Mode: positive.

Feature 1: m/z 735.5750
184.071 0.17; 313.274 0.10 C19H37O3+; 337.198 0.04; 339.285 0.05; 340.291 0.07; 376.256 0.04; 376.276 0.05; 376.317 0.05; 379.225 0.04; 379.279 1.00 C21H40NaO4+; 380.283 0.18; 678.733 0.05; 732.594 0.05
Call: Best ion formula, uncertain: C42H80NaO8+. This scan alone may not settle the call. tR 592 s.

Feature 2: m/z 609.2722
240.248 0.10; 276.934 0.07; 422.239 0.07; 448.249 0.11; 475.200 0.10; 477.229 0.08 C30H29N4O2+ (loss of C5H8O4); 485.225 0.16 C33H29N2O2+ (loss of C2H8N2O4); 486.194 0.10; 497.294 0.08; 503.252 0.09; 532.223 0.08 C33H30N3O4+ (loss of C2H7NO2); 563.274 0.11; 591.265 0.22 C35H35N4O5+ (loss of H2O); 609.271 1.00 C35H37N4O6+ precursor
Call: Best ion formula, uncertain: C35H37N4O6+. This scan alone may not settle the call. tR 595 s.

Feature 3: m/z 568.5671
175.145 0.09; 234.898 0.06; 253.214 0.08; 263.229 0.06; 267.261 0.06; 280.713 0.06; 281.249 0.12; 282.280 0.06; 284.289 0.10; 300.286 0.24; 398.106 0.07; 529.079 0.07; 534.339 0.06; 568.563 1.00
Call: Best ion formula, uncertain: C36H74NO3+. This scan alone may not settle the call. tR 611 s.

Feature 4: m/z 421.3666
123.042 1.00 C7H7O2+; 135.115 0.08 C10H15+; 144.061 0.08; 156.066 0.10; 170.999 0.08; 219.133 0.10; 221.162 0.09; 231.054 0.08; 250.953 0.09; 267.270 0.17 C18H35O+ (loss of C9H14O2); 287.875 0.09; 403.350 0.28; 404.347 0.08; 421.362 0.73 C27H49O3+ precursor
Call: Best ion formula, uncertain: C27H49O3+. This scan alone may not settle the call. tR 634 s.

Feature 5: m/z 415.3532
112.996 0.13; 121.066 0.11 C8H9O+; 151.047 0.07; 151.075 1.00 C9H11O2+; 153.162 0.08; 165.090 0.07 C10H13O2+; 191.105 0.32 C12H15O2+; 197.068 0.09; 214.027 0.09; 382.235 0.08; 391.246 0.07; 398.310 0.07; 413.332 0.12; 415.351 0.15
Call: Best ion formula, uncertain: C28H47O2+. This scan alone may not settle the call. tR 642 s.
Possible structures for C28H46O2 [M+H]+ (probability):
- CC(=CCCC1(C)CCc2cc(O)c(C)c(C)c2O1)CCCC(C)CCCC(C)C: 11%
- CC(=CCCC(C)CCCC1(C)CCc2cc(O)c(C)c(C)c2O1)CCCC(C)C: 9%
- CC(C)=CCCC(C)CCCC(C)CCCC1(C)CCc2cc(O)c(C)c(C)c2O1: 8%
- CC(C)=CCCC(C)CCCC(C)CCCC1(C)CCc2c(C)c(O)cc(C)c2O1: 7%
- CC(=CCCC(C)CCCC1(C)CCc2c(C)c(O)cc(C)c2O1)CCCC(C)C: 4%
- other: 61%

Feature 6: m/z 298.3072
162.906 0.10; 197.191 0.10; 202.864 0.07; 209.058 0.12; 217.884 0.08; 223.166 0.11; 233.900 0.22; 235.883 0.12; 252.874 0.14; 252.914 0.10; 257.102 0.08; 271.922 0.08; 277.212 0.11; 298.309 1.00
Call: Best ion formula, uncertain: C19H40NO+. This scan alone may not settle the call. tR 649 s.

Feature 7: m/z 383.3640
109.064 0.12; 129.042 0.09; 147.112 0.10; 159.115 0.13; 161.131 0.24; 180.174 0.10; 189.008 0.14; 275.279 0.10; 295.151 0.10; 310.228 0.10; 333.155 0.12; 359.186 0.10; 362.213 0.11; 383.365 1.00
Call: Best ion formula, uncertain: C28H47+. This scan alone may not settle the call. tR 656 s.

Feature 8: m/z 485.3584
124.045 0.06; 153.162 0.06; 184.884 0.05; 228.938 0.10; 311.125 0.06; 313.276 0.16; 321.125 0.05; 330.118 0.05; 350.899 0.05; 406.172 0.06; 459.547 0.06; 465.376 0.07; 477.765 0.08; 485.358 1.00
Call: Best ion formula, uncertain: C29H50NaO4+. This ion alone may not settle the call. tR 712 s.

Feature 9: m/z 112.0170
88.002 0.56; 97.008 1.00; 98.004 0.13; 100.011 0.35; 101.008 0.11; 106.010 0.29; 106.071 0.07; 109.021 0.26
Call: Best ion formula, uncertain: CH7NO3P+. This scan alone may not settle the call. Much of the strong signal is not assigned to this ion. tR 767 s.

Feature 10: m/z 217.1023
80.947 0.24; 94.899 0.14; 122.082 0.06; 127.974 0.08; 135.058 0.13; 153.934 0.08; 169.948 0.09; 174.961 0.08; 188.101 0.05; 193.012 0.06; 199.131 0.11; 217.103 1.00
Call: Likely inorganic or metal-containing ion. This scan alone may not settle the call. tR 775 s.

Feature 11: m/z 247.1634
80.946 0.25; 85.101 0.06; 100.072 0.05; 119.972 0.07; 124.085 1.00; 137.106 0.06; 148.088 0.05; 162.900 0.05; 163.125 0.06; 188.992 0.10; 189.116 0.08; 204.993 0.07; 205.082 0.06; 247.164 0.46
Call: Best ion formula, uncertain: C11H23N2O4+. This scan alone may not settle the call. tR 794 s.

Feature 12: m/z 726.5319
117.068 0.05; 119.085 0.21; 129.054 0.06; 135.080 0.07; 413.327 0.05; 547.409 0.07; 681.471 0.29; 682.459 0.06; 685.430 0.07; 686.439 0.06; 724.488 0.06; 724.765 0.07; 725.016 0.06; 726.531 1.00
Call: Mass differences fit C2H7N to 681.471. Tentative formulas, best first: C44H72NO7+ 0.18. tR 797 s.

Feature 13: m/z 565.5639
164.920 0.13; 281.295 0.13 C18H37N2+; 282.276 0.84 C18H36NO+; 283.282 0.19; 284.288 0.09; 299.301 0.18; 309.328 0.08 C20H41N2+; 310.238 0.08; 310.309 0.97 C20H40NO+; 311.311 0.10; 327.333 0.27 C20H43N2O+; 328.338 0.15; 562.389 0.07; 565.560 1.00 C36H73N2O2+ precursor
Call: Best ion formula, uncertain: C36H73N2O2+. tR 809 s.
Possible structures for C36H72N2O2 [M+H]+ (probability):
- N-[2-(hexadecanoylamino)ethyl]octadecanamide, CCCCCCCCCCCCCCCCCC(=O)NCCNC(=O)CCCCCCCCCCCCCCC: 32%
- N-[4-(hexadecanoylamino)butyl]hexadecanamide, CCCCCCCCCCCCCCCC(=O)NCCCCNC(=O)CCCCCCCCCCCCCCC: 9%
- other: 59%

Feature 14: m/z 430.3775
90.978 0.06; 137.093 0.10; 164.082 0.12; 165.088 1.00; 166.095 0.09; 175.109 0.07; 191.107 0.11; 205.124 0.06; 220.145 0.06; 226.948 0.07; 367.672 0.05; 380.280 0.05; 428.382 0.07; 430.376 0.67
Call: Best ion formula, uncertain: C29H49O2+. What was isolated is the M+1 isotope of that ion. tR 815 s.

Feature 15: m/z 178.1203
80.049 0.11 C5H6N+ (loss of C4H11NaO); 119.047 0.14 C6H8NaO+ (loss of C3H9N); 161.104 0.16; 178.118 1.00 C9H17NNaO+ precursor
Call: Best ion formula, uncertain: C9H17NNaO+. tR 839 s.
Possible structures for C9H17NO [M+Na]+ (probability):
- Triacetonamine, CC1(C)CC(=O)CC(C)(C)N1: 11%
- other: 89%

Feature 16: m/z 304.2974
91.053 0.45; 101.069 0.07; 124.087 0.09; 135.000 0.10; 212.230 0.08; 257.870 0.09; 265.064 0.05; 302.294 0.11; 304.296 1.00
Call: The ion is C21H38N+. This scan alone may not settle the call. tR 864 s.

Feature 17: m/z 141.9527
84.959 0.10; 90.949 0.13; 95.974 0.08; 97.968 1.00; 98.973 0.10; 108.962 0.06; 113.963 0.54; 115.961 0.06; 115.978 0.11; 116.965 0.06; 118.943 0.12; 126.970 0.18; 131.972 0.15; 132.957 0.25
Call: Likely inorganic or metal-containing ion. tR 900 s.

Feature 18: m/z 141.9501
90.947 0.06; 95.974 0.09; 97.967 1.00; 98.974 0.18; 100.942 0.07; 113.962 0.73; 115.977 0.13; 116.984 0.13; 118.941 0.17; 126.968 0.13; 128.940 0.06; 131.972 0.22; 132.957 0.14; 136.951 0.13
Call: Likely inorganic or metal-containing ion. tR 901 s.

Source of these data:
Organism or sample type: Mus musculus
Acquired on: maXis
Study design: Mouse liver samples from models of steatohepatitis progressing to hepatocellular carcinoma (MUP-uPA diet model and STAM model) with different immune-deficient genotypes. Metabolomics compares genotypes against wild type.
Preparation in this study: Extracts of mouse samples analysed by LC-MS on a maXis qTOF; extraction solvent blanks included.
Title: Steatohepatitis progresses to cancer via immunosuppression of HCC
